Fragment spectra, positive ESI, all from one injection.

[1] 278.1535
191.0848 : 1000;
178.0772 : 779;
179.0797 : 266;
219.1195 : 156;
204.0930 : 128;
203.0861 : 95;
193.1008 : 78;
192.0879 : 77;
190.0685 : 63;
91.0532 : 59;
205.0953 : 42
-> Best ion formula, uncertain: C19H20NO+. RT 242 s.

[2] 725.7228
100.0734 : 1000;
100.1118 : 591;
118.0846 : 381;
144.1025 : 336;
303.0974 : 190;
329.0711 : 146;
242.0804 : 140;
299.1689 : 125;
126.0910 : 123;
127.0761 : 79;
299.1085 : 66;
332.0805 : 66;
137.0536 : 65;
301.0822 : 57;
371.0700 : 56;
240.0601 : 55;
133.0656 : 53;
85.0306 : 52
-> By mass alone: 126.0910 C7H12NO+, 100.1118 C6H14N+. No confident formula. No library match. RT 151 s.

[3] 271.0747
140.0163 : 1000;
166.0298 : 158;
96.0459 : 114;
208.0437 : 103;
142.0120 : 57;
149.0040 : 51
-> Likely 3-(Cystein-S-yl)paracetamol, CC(=O)Nc1ccc(O)c(SCC(N)C(=O)O)c1 (C11H14N2O4S, [M+H]+). Class: Carboxylic acids and derivatives. RT 32 s.
Chance of each structure for C11H14N2O4S [M+H]+: 3-(Cystein-S-yl)paracetamol, CC(=O)Nc1ccc(O)c(SCC(N)C(=O)O)c1, p=0.72; CC(=O)Nc1ccc(O)cc1SCC(N)C(=O)O, p=0.04; not listed, p=0.24

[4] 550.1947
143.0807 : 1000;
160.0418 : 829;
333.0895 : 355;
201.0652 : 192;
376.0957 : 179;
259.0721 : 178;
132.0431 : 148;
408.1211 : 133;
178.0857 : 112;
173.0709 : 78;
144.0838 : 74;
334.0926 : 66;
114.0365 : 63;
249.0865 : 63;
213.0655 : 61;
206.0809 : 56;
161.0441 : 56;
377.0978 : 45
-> [M+H]+ of C24H31N5O8S; a weak lead is CCN1CCN(C(=O)NC(C(=O)NC(C(=O)OC)C2NC(C(=O)O)C(C)(C)S2)c2ccccc2)C(=O)C1=O or something close to it. RT 252 s.
Chance of each structure for C24H31N5O8S [M+H]+: CCN1CCN(C(=O)NC(C(=O)NC(C(=O)OC)C2NC(C(=O)O)C(C)(C)S2)c2ccccc2)C(=O)C1=O, p=0.64; not listed, p=0.36

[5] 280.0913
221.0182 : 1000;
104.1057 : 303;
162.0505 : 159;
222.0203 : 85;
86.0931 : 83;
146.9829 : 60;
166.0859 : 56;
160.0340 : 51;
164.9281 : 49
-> Neutral losses: C3H9N to 221.0182. Likely Glycero-3-phosphocholine, C[N+](C)(C)CCOP(=O)([O-])OCC(O)CO (C8H20NO6P, [M+Na]+). Class: Glycerophospholipids. RT 16 s.
Chance of each structure for C8H20NO6P [M+Na]+: Glycero-3-phosphocholine, C[N+](C)(C)CCOP(=O)([O-])OCC(O)CO, p=0.83; beta-glycerylphosphocholine, C[N+](C)(C)CCOP(=O)([O-])OC(CO)CO, p=0.03; not listed, p=0.14

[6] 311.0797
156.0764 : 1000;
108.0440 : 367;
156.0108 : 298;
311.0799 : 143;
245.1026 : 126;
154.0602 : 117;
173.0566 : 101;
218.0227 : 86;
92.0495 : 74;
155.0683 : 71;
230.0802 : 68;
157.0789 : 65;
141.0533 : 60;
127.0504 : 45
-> Likely Sulfadimethoxine, COc1cc(NS(=O)(=O)c2ccc(N)cc2)nc(OC)n1 (C12H14N4O4S, [M+H]+). RT 228 s.
Chance of each structure for C12H14N4O4S [M+H]+: Sulfadimethoxine, COc1cc(NS(=O)(=O)c2ccc(N)cc2)nc(OC)n1, p=0.79; sulphamoprine, COc1cc(OC)nc(NS(=O)(=O)c2ccc(N)cc2)n1, p=0.09; Sulfadoxine, COc1ncnc(NS(=O)(=O)c2ccc(N)cc2)c1OC, p=0.05; not listed, p=0.07

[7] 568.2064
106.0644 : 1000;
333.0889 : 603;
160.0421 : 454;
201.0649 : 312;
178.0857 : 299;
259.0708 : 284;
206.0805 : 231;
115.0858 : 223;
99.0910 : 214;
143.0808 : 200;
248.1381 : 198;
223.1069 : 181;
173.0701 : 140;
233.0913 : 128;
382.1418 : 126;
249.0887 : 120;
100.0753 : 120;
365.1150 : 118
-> Best ion formula, uncertain: C24H34N5O9S+. RT 204 s.

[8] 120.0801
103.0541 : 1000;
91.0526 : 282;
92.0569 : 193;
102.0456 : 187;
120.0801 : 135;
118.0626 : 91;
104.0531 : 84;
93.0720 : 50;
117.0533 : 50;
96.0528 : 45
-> Neutral losses: NH3 to 103.0541. Composition C8H10N+; not identified further. A better scan would help confirm this. RT 30 s.

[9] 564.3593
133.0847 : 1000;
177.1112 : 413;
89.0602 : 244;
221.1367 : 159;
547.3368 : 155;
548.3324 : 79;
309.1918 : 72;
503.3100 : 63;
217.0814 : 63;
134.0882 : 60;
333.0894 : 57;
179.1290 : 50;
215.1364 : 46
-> Fragment formulas: 221.1367 C10H21O5+, 177.1112 C8H17O4+, 133.0847 C6H13O3+, 89.0602 C4H9O2+. Likely dodecaethylene glycol, OCCOCCOCCOCCOCCOCCOCCOCCOCCOCCOCCOCCO (C24H50O13, [M+NH4]+). Class: Organooxygen compounds. RT 197 s.
Chance of each structure for C24H50O13 [M+NH4]+: dodecaethylene glycol, OCCOCCOCCOCCOCCOCCOCCOCCOCCOCCOCCOCCO, p=0.78; OCCOCCOCCOCCOCCOCCCCOCCOCCOCCOCCOCCOO, p=0.03; not listed, p=0.19

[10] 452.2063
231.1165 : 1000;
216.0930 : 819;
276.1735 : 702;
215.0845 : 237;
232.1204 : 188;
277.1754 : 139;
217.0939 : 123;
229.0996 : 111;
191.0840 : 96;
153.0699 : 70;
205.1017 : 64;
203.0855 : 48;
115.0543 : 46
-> Neutral losses: C6H8O6 to 276.1735. Fragment formulas: 276.1735 C20H22N+, 231.1165 C18H15+, 215.0845 C17H11+. Tentatively C[N+](C)(CCC=C1c2ccccc2C=Cc2ccccc21)C1OC(C(=O)[O-])C(O)C(O)C1O (C26H29NO6, [M+H]+). RT 244 s.
Chance of each structure for C26H29NO6 [M+H]+: C[N+](C)(CCC=C1c2ccccc2C=Cc2ccccc21)C1OC(C(=O)[O-])C(O)C(O)C1O, p=0.61; not listed, p=0.39

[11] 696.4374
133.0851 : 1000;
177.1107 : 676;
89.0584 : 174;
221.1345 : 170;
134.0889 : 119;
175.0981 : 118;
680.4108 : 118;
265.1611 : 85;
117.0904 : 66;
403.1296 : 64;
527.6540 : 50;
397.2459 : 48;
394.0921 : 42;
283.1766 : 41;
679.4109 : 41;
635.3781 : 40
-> Tentatively HO-PEG15-OH, OCCOCCOCCOCCOCCOCCOCCOCCOCCOCCOCCOCCOCCOCCOCCO (C30H62O16, [M+NH4]+). RT 212 s.
Chance of each structure for C30H62O16 [M+NH4]+: HO-PEG15-OH, OCCOCCOCCOCCOCCOCCOCCOCCOCCOCCOCCOCCOCCOCCOCCO, p=0.69; not listed, p=0.31

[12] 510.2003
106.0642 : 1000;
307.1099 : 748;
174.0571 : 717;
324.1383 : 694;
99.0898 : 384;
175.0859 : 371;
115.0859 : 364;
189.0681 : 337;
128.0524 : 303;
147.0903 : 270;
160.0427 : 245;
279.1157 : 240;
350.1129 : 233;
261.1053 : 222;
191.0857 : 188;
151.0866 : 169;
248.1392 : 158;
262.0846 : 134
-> Reads as calcium adduct ion (CaC18H38N4O8S+). RT 174 s.

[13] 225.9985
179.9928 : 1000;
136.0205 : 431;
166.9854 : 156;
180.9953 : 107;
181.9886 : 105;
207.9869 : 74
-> Neutral losses: CH2O2 to 179.9928. Likely 2-(1,3-benzothiazol-2-ylsulfanyl)acetic acid, O=C(O)CSc1nc2ccccc2s1 (C9H7NO2S2, [M+H]+). Class: Benzothiazoles. RT 251 s.
Chance of each structure for C9H7NO2S2 [M+H]+: 2-(1,3-benzothiazol-2-ylsulfanyl)acetic acid, O=C(O)CSc1nc2ccccc2s1, p=0.74; not listed, p=0.26

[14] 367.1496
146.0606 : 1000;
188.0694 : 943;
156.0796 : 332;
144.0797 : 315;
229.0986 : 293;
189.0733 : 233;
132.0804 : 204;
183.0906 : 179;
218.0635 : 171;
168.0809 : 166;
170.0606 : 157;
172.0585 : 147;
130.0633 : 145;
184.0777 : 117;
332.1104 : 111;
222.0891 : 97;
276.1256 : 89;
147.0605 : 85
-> Neutral losses: H2O + NH3 to 332.1104. Tentatively 1-beta-D-Glucopyranosyl-L-tryptophan, NC(Cc1cn(C2OC(CO)C(O)C(O)C2O)c2ccccc12)C(=O)O (C17H22N2O7, [M+H]+). Class: Nucleoside and nucleotide analogues. RT 46 s.
Chance of each structure for C17H22N2O7 [M+H]+: 1-beta-D-Glucopyranosyl-L-tryptophan, NC(Cc1cn(C2OC(CO)C(O)C(O)C2O)c2ccccc12)C(=O)O, p=0.69; Tryptophan 2-C-mannoside, NC(Cc1c(C2OC(CO)C(O)C(O)C2O)[nH]c2ccccc12)C(=O)O, p=0.09; not listed, p=0.22

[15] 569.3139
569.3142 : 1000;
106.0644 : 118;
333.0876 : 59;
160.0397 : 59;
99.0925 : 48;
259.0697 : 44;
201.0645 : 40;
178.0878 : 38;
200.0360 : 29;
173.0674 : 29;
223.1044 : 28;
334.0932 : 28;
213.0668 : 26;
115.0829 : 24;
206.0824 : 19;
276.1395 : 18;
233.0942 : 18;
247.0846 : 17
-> Best ion formula, uncertain: C24H50NaO13+. This ion alone may not settle the call. RT 199 s.

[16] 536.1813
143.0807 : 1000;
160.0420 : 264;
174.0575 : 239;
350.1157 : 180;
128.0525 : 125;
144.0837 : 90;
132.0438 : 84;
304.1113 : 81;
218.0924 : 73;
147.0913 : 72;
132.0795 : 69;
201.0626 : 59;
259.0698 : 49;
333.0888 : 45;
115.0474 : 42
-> [M+H]+ of C23H29N5O8S; a weak lead is CCN1CCN(C(=O)NC(C(=O)NC(C(=O)O)C2NC(C(=O)O)C(C)(C)S2)c2ccccc2)C(=O)C1=O or something close to it. Class: Carboxylic acids and derivatives. RT 223 s.
Chance of each structure for C23H29N5O8S [M+H]+: CCN1CCN(C(=O)NC(C(=O)NC(C(=O)O)C2NC(C(=O)O)C(C)(C)S2)c2ccccc2)C(=O)C1=O, p=0.69; not listed, p=0.31

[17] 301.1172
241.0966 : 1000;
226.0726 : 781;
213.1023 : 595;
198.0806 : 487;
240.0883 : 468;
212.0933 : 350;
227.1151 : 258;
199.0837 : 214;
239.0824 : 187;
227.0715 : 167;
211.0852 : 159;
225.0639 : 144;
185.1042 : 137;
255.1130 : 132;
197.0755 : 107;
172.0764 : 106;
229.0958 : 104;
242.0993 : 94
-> Neutral losses: C2H4O2 to 241.0966, C2H2O3 to 227.1151. C16H17N2O4+; most likely C16H16N2O4 as [M+H]+. No structure assigned. RT 230 s.

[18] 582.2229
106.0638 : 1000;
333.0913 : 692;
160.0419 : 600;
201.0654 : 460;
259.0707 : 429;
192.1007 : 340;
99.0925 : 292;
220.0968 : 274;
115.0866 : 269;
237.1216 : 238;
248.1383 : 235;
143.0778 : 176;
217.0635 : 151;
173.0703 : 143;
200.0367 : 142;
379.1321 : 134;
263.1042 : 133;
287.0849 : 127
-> C25H36N5O9S+; most likely C25H35N5O9S as [M+H]+. No structure assigned. RT 221 s.
Chance of each structure for C25H35N5O9S [M+H]+: CCOC(=O)C(NC(=O)C(NC(=O)NCCN(CC)C(=O)C(=O)O)c1ccccc1)C1NC(C(=O)O)C(C)(C)S1 (in silico), p=0.15; not listed, p=0.85

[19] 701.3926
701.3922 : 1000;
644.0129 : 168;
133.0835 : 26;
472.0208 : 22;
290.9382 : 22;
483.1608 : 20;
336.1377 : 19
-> Composition C30H62NaO16+; not identified further. This ion alone may not settle the call. RT 214 s.

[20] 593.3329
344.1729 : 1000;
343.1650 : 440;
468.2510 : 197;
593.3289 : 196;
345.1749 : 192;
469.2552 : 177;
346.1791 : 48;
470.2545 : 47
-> Main product ions: 469.2552 C28H37O6+, 468.2510 C31H34NO3+, 344.1729 C22H22N3O+, 343.1650 C19H23N2O4+. C33H45N4O6+; most likely C33H44N4O6 as [M+H]+. No structure assigned. Class: Tetrapyrroles and derivatives. RT 249 s.
Chance of each structure for C33H44N4O6 [M+H]+: CCC1=C(C)C(Cc2[nH]c(C=C3N=C(CC4NC(=O)C(C)C4CC)C(C)=C3CCC(=O)O)c(CCC(=O)O)c2C)NC1=O (in silico), p=0.16; not listed, p=0.84

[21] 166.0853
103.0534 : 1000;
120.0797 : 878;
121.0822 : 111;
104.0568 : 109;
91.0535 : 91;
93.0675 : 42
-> Neutral losses: CH2O2 to 120.0797. Tentatively Phenylalanine, NC(Cc1ccccc1)C(=O)O (C9H11NO2, [M+H]+). RT 28 s.
Chance of each structure for C9H11NO2 [M+H]+: Phenylalanine, NC(Cc1ccccc1)C(=O)O, p=0.67; not listed, p=0.33

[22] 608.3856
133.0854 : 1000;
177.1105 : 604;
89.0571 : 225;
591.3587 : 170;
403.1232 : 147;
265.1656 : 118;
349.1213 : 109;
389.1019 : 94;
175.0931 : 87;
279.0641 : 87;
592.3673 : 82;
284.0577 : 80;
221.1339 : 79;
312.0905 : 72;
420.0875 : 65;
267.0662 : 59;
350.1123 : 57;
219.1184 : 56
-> Neutral losses: NH3 to 591.3587. Likely HO-PEG13-OH, OCCOCCOCCOCCOCCOCCOCCOCCOCCOCCOCCOCCOCCO (C26H54O14, [M+NH4]+). RT 203 s.
Chance of each structure for C26H54O14 [M+NH4]+: HO-PEG13-OH, OCCOCCOCCOCCOCCOCCOCCOCCOCCOCCOCCOCCOCCO, p=0.85; not listed, p=0.15

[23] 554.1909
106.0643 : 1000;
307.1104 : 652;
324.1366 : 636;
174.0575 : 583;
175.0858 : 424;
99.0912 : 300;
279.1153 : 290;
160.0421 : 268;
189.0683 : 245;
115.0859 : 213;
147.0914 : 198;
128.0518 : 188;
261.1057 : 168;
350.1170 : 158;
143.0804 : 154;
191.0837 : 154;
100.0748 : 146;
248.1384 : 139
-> By mass alone: 115.0859 C5H11N2O+, 106.0643 C7H8N+, 99.0912 C5H11N2+. No confident formula. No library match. RT 173 s.

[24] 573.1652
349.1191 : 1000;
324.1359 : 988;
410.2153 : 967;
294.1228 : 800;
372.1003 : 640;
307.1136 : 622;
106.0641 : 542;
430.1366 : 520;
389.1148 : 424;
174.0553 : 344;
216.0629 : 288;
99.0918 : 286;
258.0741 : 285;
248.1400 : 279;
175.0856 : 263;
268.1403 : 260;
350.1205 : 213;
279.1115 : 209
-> By mass alone: 106.0641 C7H8N+, 99.0918 C5H11N2+. No confident formula. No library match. RT 178 s.

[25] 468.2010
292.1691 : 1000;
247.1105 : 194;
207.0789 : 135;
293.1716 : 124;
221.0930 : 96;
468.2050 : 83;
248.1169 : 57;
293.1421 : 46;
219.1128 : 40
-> Neutral losses: C6H8O6 to 292.1691. Main product ions: 292.1691 C20H22NO+, 247.1105 C18H15O+, 207.0789 C15H11O+. Best ion formula, uncertain: C26H30NO7+. RT 209 s.

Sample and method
Species: Homo sapiens
Mass spectrometer: maXis
Sample metadata: material: plasma
Project: S aureus infection biomarkers
